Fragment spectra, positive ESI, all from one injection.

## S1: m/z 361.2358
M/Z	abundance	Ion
89.0598	45
93.0698	47	C7H9+
95.0854	88	C7H11+
105.0338	88	C7H5O+
105.0701	39	C8H9+
107.0860	39	C8H11+
121.1012	44	C9H13+
123.0805	43	C8H11O+
125.0965	48	C8H13O+
133.1014	42	C10H13+
149.0595	142	C9H9O2+
233.0781	246
343.2251	43
361.2357	1000	C22H33O4+ (precursor)
Annotation?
Tentative composition C22H33O4+. This ion alone may not settle the call. Eluted at 315 s.

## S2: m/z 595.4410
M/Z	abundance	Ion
55.0547	70	C4H7+
69.0703	362	C5H9+
79.0544	83	C6H7+
83.0495	73	C5H7O+
83.0857	274	C6H11+
87.0440	87	C4H7O2+
89.0599	1000	C4H9O2+
95.0857	170	C7H11+
97.1015	222	C7H13+
109.1015	85	C8H13+
133.0858	465	C6H13O3+
149.0601	85	C9H9O2+
177.1129	99	C8H17O4+
193.1202	70
What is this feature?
Tentative composition C31H63O10+. Eluted at 319 s.

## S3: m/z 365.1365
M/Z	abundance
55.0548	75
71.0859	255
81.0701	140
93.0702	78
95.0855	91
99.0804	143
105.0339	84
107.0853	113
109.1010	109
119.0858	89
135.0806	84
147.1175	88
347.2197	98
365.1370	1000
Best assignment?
Small ions: 147.1175 C11H15+, 135.0806 C9H11O+, 119.0858 C9H11+, 109.1010 C8H13+, 107.0853 C8H11+, 99.0804 C6H11O+, 95.0855 C7H11+, 93.0702 C7H9+, 81.0701 C6H9+, 71.0859 C5H11+, 55.0548 C4H7+. Ranked ion formulas (unconfirmed): C22H21O5+ (score 0.23, explains 86%); C15H26O8P+ (score 0.12, explains 90%). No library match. Eluted at 321 s.

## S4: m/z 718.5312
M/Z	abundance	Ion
55.0548	61	C4H7+
69.0702	281	C5H9+
81.0337	124	C5H5O+
81.0701	170	C6H9+
83.0857	156	C6H11+
87.0443	152	C4H7O2+
89.0598	1000	C4H9O2+
95.0858	192	C7H11+
97.1014	155	C7H13+
109.1012	93	C8H13+
111.1170	167	C8H15+
123.1173	77	C9H15+
133.0861	662	C6H13O3+
177.1128	152	C8H17O4+
Best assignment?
[M+NH4]+ of C35H72O13; a weak lead is CCCCCCCCCCCOCCOCCOCCOCCOCCOCCOCCOCCOCCOCCOCCOCCO or something close to it. Eluted at 317 s.
Possible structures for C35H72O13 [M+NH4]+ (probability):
- CCCCCCCCCCCOCCOCCOCCOCCOCCOCCOCCOCCOCCOCCOCCOCCO (24%)
- not listed (76%)

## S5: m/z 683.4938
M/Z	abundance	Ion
55.0547	115	C4H7+
69.0702	259	C5H9+
79.0548	88	C6H7+
81.0335	80	C5H5O+
81.0702	95	C6H9+
83.0494	74	C5H7O+
83.0856	109	C6H11+
89.0598	1000	C4H9O2+
95.0492	94	C6H7O+
95.0856	208	C7H11+
97.1012	97	C7H13+
111.1170	92	C8H15+
133.0860	549	C6H13O3+
177.1127	102	C8H17O4+
Annotation?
Tentative composition C35H71O12+. Eluted at 320 s.

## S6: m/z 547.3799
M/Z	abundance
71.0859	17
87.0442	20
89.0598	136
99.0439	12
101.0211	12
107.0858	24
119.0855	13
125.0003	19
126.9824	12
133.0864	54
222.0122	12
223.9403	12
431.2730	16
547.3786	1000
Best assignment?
Small ions: 133.0864 C6H13O3+, 119.0855 C9H11+, 107.0858 C8H11+, 89.0598 C4H9O2+, 87.0442 C4H7O2+, 71.0859 C5H11+. Formula: undetermined. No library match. Eluted at 318 s.

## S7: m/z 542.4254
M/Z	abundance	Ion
57.0703	125	C4H9+
59.0496	140	C3H7O+
69.0703	290	C5H9+
81.0701	110	C6H9+
83.0858	154	C6H11+
89.0599	1000	C4H9O2+
95.0856	111	C7H11+
97.1014	156	C7H13+
111.1171	136	C8H15+
133.0860	744	C6H13O3+
149.0598	127	C9H9O2+
177.1127	225	C8H17O4+
327.2016	183	C14H31O8+
507.3894	138	C27H55O8+ (loss of H2O + NH3)
Annotation?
Ion C27H60NO9+, likely [M+NH4]+ of C27H56O9; structure open. Likely class: Organooxygen compounds. Eluted at 314 s.
Possible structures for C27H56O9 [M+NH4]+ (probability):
- CCCCCCCCCCCC(O)COCCOCCOCCOCCOCCOCCOCCO (in silico) (9%)
- CCCCCCCCCCCCOCOCCOCCOCCOCCOCCOCCOCCO (5%)
- not listed (86%)

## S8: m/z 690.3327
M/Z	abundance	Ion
79.0545	148	C6H7+
91.0544	209	C7H7+
93.0701	123	C7H9+
95.0492	323	C6H7O+
105.0699	134	C8H9+
117.0699	133	C9H9+
129.0701	157	C10H9+
131.0857	210	C10H11+
141.0699	159	C11H9+
169.1013	326	C13H13+
195.1170	249	C15H15+
211.1489	125	C16H19+
253.1588	1000	C18H21O+
313.1802	268	C20H25O3+
Annotation?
Ion C32H52NO15+, likely [M+NH4]+ of C32H48O15; structure open. Eluted at 314 s.

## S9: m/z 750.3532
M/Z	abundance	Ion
79.0545	235	C6H7+
83.0493	250	C5H7O+
91.0543	314	C7H7+
93.0702	245	C7H9+
95.0493	1000	C6H7O+
117.0699	218	C9H9+
131.0858	258	C10H11+
167.0859	242	C13H11+
169.1012	244	C13H13+
195.1169	536	C15H15+
211.1487	356	C16H19+
235.1482	210	C18H19+
253.1591	870	C18H21O+
313.1796	502	C20H25O3+
What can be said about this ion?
Ion C34H56NO17+, likely [M+NH4]+ of C34H52O17; structure open. Eluted at 314 s.

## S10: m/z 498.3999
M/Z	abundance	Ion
55.0547	113	C4H7+
57.0706	135	C4H9+
69.0702	385	C5H9+
83.0858	238	C6H11+
85.1013	98	C6H13+
89.0598	1000	C4H9O2+
95.0855	91	C7H11+
97.1012	288	C7H13+
111.1170	323	C8H15+
125.1326	89	C9H17+
133.0860	651	C6H13O3+
177.1125	175	C8H17O4+
283.1744	249	C12H27O7+
463.3657	197
What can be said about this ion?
[M+NH4]+ of C25H52O8; a weak lead is CCCCCCCCCCCOCCOCCOCCOCCOCCOCCOCCO or something close to it. Eluted at 316 s.
Possible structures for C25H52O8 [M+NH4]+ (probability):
- CCCCCCCCCCCC(O)COCCOCCOCCOCCOCCOCCO (in silico) (10%)
- CCCCCCCCCCCOCCOCCOCCOCCOCCOCCOCCO (4%)
- not listed (86%)

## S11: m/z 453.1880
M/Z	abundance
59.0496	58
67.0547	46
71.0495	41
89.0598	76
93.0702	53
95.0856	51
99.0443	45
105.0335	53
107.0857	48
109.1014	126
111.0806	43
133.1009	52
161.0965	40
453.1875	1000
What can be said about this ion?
Small ions: 133.1009 C10H13+, 111.0806 C7H11O+, 109.1014 C8H13+, 107.0857 C8H11+, 99.0443 C5H7O2+, 95.0856 C7H11+, 93.0702 C7H9+, 89.0598 C4H9O2+, 71.0495 C4H7O+, 67.0547 C5H7+, 59.0496 C3H7O+. Ranked ion formulas (unconfirmed): C19H34O10P+ (score 0.34, explains 96%); C24H30NaO7+ (score 0.09, explains 96%). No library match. Eluted at 317 s.

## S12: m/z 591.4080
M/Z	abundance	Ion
57.0705	49	C4H9+
67.0546	29	C5H7+
71.0858	95	C5H11+
83.0494	52	C5H7O+
85.1011	42	C6H13+
89.0599	326	C4H9O2+
93.0698	41	C7H9+
95.0491	37	C6H7O+
105.0336	35	C7H5O+
124.9999	133
125.0083	28	C2H5O6+
125.0965	41	C8H13O+
133.0861	128	C6H13O3+
591.4106	1000	C29H60NaO10+ (precursor)
What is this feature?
[M+Na]+ of C29H60O10; a weak lead is CCCCCCCCCCCOCCOCCOCCOCCOCCOCCOCCOCCOCCO or something close to it. This ion alone may not settle the call. Eluted at 315 s.

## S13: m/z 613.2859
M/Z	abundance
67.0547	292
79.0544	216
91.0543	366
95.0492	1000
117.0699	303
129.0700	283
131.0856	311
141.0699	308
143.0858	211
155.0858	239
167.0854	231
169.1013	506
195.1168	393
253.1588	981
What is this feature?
Ranked ion formulas (unconfirmed): C30H45O13+ (score 0.60, explains 96%). Top candidate: [M+H]+ of C30H44O13. Assuming C30H45O13+: main product ions: 253.1588 C18H21O+, 195.1168 C15H15+, 169.1013 C13H13+, 167.0854 C13H11+, 155.0858 C12H11+, 143.0858 C11H11+, 141.0699 C11H9+, 131.0856 C10H11+, 129.0700 C10H9+, 117.0699 C9H9+, 95.0492 C6H7O+, 91.0543 C7H7+, 79.0544 C6H7+, 67.0547 C5H7+. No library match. Eluted at 313 s.

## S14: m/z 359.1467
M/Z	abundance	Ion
81.0698	33	C6H9+
93.0699	47	C7H9+
95.0856	56	C7H11+
105.0338	63	C7H5O+
107.0856	109	C8H11+
109.1012	35	C8H13+
119.0858	41	C9H11+
121.1013	34	C9H13+
125.0967	69	C8H13O+
133.1022	51	C10H13+
135.0803	36	C9H11O+
143.0845	33
237.1105	100	C11H18NaO4+ (loss of C7H6O2)
359.1468	1000	C18H24NaO6+ (precursor)
Annotation?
Tentative composition C18H24NaO6+. Eluted at 319 s.

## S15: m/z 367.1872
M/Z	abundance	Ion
59.0497	116	C3H7O+
71.0858	49	C5H11+
81.0701	70	C6H9+
93.0698	54	C7H9+
95.0857	121	C7H11+
99.0444	65	C5H7O2+
135.0207	1000	C4H8O3P+
153.0314	188	C4H10O4P+
191.0835	257	C8H16O3P+ (loss of C8H16O4)
195.0412	47	C6H12O5P+ (loss of C10H20O2)
211.0950	113
247.1460	180	C12H24O3P+ (loss of C4H8O4)
251.1040	54	C10H20O5P+ (loss of C6H12O2)
349.1456	56
Annotation?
Ion C16H32O7P+, likely [M+H]+ of C16H31O7P; structure open. This ion alone may not settle the call. Eluted at 315 s.

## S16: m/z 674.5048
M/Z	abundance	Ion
69.0703	215	C5H9+
81.0702	136	C6H9+
83.0493	150	C5H7O+
83.0858	141	C6H11+
87.0442	136	C4H7O2+
89.0598	1000	C4H9O2+
95.0856	115	C7H11+
97.1012	143	C7H13+
105.0337	120	C7H5O+
109.1015	105	C8H13+
111.1171	149	C8H15+
133.0861	633	C6H13O3+
149.0599	318	C9H9O2+
177.1124	203	C8H17O4+
What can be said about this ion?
[M+NH4]+ of C33H68O12; a weak lead is CCCCCCCCCCCOCCOCCOCCOCCOCCOCCOCCOCCOCCOCCOCCO or something close to it. Eluted at 317 s.

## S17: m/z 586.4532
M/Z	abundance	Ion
55.0547	99	C4H7+
57.0704	71	C4H9+
69.0702	242	C5H9+
81.0701	132	C6H9+
83.0858	152	C6H11+
87.0441	94	C4H7O2+
89.0598	1000	C4H9O2+
95.0857	153	C7H11+
97.1012	156	C7H13+
109.1014	75	C8H13+
111.1167	140	C8H15+
123.1171	79	C9H15+
133.0860	601	C6H13O3+
177.1123	168	C8H17O4+
Best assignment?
[M+NH4]+ of C29H60O10; a weak lead is CCCCCCCCCCCOCCOCCOCCOCCOCCOCCOCCOCCOCCO or something close to it. Eluted at 315 s.
Possible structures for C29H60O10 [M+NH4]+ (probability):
- CCCCCCCCCCCC(O)COCCOCCOCCOCCOCCOCCOCCOCCO (in silico) (11%)
- CCCCCCCCCCCOCCOCCOCCOCCOCCOCCOCCOCCOCCO (5%)
- not listed (84%)

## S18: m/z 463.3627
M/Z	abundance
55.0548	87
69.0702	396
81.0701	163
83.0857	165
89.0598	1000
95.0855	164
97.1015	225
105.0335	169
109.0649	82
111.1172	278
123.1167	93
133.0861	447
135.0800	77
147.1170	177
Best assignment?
Ranked ion formulas (unconfirmed): C25H51O7+ (score 0.85, explains 97%). Top candidate: [M+H]+ of C25H50O7. Assuming C25H51O7+: fragments: 147.1170 C11H15+, 135.0800 C9H11O+, 123.1167 C9H15+, 111.1172 C8H15+, 109.0649 C7H9O+, 105.0335 C7H5O+, 97.1015 C7H13+, 95.0855 C7H11+, 83.0857 C6H11+, 81.0701 C6H9+, 69.0702 C5H9+, 55.0548 C4H7+. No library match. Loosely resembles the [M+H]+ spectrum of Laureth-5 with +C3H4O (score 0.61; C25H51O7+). Eluted at 318 s.

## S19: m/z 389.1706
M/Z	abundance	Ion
89.0598	22	C4H9O2+
93.0699	20	C7H9+
105.0336	24	C7H5O+
120.9661	22
135.0206	147
137.0575	27	C6H10NaO2+
153.0318	53
177.0291	58	C4H11NaO4P+
217.0244	60	C6H11NaO5P+ (loss of C10H20O2)
273.0858	95	C10H19NaO5P+ (loss of C6H12O2)
329.1492	430	C14H27NaO5P+ (loss of C2H4O2)
330.1514	23
333.1079	86	C12H23NaO7P+ (loss of C4H8)
389.1710	1000	C16H31NaO7P+ (precursor)
What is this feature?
Ion C16H31NaO7P+, likely [M+Na]+ of C16H31O7P; structure open. Eluted at 314 s.

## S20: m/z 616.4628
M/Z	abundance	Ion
57.0340	65	C3H5O+
59.0496	1000	C3H7O+
115.0754	40	C6H11O2+
117.0911	362	C6H13O2+
175.1331	124	C9H19O3+
233.1749	35
447.3472	24
What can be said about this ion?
Likely PPG (10), CC(O)COC(C)COC(C)COC(C)COC(C)COC(C)COC(C)COC(C)COC(C)COC(C)CO (C30H62O11, [M+NH4]+). Likely class: Organooxygen compounds. Eluted at 313 s.
Possible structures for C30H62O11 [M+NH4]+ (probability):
- PPG (10), CC(O)COC(C)COC(C)COC(C)COC(C)COC(C)COC(C)COC(C)COC(C)COC(C)CO (81%)
- CC(O)COC(C)COC(C)COC(C)COC(C)COCC(C)OCC(C)OCC(C)OCC(C)OCC(C)O (6%)
- not listed (13%)

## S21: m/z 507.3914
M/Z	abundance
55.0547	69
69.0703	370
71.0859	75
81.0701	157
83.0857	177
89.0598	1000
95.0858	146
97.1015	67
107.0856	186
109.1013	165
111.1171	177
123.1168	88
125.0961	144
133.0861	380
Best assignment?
Small ions: 133.0861 C6H13O3+, 125.0961 C8H13O+, 123.1168 C9H15+, 111.1171 C8H15+, 109.1013 C8H13+, 107.0856 C8H11+, 97.1015 C7H13+, 95.0858 C7H11+, 89.0598 C4H9O2+, 83.0857 C6H11+, 81.0701 C6H9+, 71.0859 C5H11+, 69.0703 C5H9+, 55.0547 C4H7+. Formula: undetermined. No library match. Eluted at 318 s.

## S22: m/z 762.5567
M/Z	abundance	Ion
55.0547	134	C4H7+
67.0545	65	C5H7+
69.0702	211	C5H9+
79.0544	125	C6H7+
81.0336	185	C5H5O+
81.0699	114	C6H9+
87.0443	192	C4H7O2+
89.0598	1000	C4H9O2+
95.0856	132	C7H11+
97.1012	73	C7H13+
111.1168	163	C8H15+
133.0860	546	C6H13O3+
149.0603	274	C9H9O2+
177.1125	80	C8H17O4+
What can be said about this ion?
Tentative composition C37H80NO14+. Eluted at 318 s.

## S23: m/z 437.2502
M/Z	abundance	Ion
69.0701	38	C5H9+
71.0857	33	C5H11+
89.0597	113	C4H9O2+
95.0857	32	C7H11+
97.1014	47	C7H13+
109.0649	33	C7H9O+
109.1009	42	C8H13+
121.1015	29	C9H13+
125.0964	35	C8H13O+
133.0860	46	C6H13O3+
163.1113	34	C11H15O+
197.0128	38
377.2308	284	C20H34NaO5+ (loss of C2H4O2)
437.2502	1000	C22H38NaO7+ (precursor)
What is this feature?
Tentative composition C22H38NaO7+. Eluted at 316 s.

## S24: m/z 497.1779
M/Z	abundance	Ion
69.0701	35	C5H9+
81.0701	31	C6H9+
83.0857	20	C6H11+
89.0599	141	C4H9O2+
95.0858	25	C7H11+
99.0441	21	C5H7O2+
105.0337	38	C7H5O+
129.0522	190	C4H10NaO3+
133.0861	98	C6H13O3+
163.0755	23	C10H11O2+
171.1380	21	C10H19O2+
251.1655	19	C15H23O3+
277.0670	115
497.1784	1000	C25H30NaO9+ (precursor)
Annotation?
Ion C25H30NaO9+, likely [M+Na]+ of C25H30O9; structure open. A better scan would help confirm this. Eluted at 320 s.

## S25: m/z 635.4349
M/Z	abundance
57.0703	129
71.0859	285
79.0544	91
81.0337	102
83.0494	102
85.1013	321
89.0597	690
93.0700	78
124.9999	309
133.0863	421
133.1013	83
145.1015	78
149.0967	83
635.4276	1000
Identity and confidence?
Small ions: 149.0967 C10H13O+, 145.1015 C11H13+, 133.1013 C10H13+, 133.0863 C6H13O3+, 93.0700 C7H9+, 89.0597 C4H9O2+, 85.1013 C6H13+, 83.0494 C5H7O+, 81.0337 C5H5O+, 79.0544 C6H7+, 71.0859 C5H11+, 57.0703 C4H9+. Formula: undetermined. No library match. Eluted at 316 s.

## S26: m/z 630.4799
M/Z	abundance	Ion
55.0547	117	C4H7+
59.0496	285	C3H7O+
69.0702	276	C5H9+
83.0857	167	C6H11+
87.0443	86	C4H7O2+
89.0598	1000	C4H9O2+
95.0857	120	C7H11+
97.1013	161	C7H13+
109.1012	94	C8H13+
111.1168	116	C8H15+
131.0705	238	C6H11O3+
133.0860	630	C6H13O3+
149.0601	131	C9H9O2+
177.1126	173	C8H17O4+
Annotation?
[M+NH4]+ of C31H64O11; a weak lead is CCCCCCCCCCCOCCOCCOCCOCCOCCOCCOCCOCCOCCOCCO or something close to it. Eluted at 316 s.
Possible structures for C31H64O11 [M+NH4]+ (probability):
- CCCCCCCCCCCC(O)COCCOCCOCCOCCOCCOCCOCCOCCOCCO (in silico) (7%)
- CCCCCCCCCCCOCCOCCOCCOCCOCCOCCOCCOCCOCCOCCO (3%)
- not listed (90%)

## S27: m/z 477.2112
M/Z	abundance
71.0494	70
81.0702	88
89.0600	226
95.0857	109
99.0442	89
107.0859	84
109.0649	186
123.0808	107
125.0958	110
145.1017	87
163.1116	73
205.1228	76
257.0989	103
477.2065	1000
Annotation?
Ranked ion formulas (unconfirmed): C25H33O9+ (score 0.83, explains 90%). Top candidate: [M+H]+ of C25H32O9. Assuming C25H33O9+: assigned ions: 205.1228 C13H17O2+, 163.1116 C11H15O+, 145.1017 C11H13+, 125.0958 C8H13O+, 123.0808 C8H11O+, 109.0649 C7H9O+, 107.0859 C8H11+, 99.0442 C5H7O2+, 95.0857 C7H11+, 89.0600 C4H9O2+, 81.0702 C6H9+, 71.0494 C4H7O+. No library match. Eluted at 321 s.

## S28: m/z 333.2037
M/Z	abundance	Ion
69.0703	26	C5H9+
81.0699	56	C6H9+
91.9245	28
93.0701	123	C7H9+
105.0335	61	C7H5O+
107.0854	68	C8H11+
111.0805	32	C7H11O+
125.0961	27	C8H13O+
133.1015	25	C10H13+
163.1113	31	C11H15O+ (loss of C7H15NaO3)
205.0834	33	C10H14NaO3+ (loss of C8H16O)
223.0943	77	C10H16NaO4+ (loss of C8H14)
315.1949	33
333.2044	1000	C18H30NaO4+ (precursor)
What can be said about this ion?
Tentative composition C18H30NaO4+. Eluted at 313 s.

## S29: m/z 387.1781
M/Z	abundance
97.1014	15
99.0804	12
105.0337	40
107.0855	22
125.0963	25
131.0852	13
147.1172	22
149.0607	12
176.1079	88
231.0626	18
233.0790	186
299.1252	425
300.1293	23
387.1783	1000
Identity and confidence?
Small ions: 147.1172 C11H15+, 125.0963 C8H13O+, 107.0855 C8H11+. Formula: undetermined. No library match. Eluted at 319 s.

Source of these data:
MS platform: Q Exactive
Method: C18 RP-UHPLC Q Exactive positive
Run type: blank
Title: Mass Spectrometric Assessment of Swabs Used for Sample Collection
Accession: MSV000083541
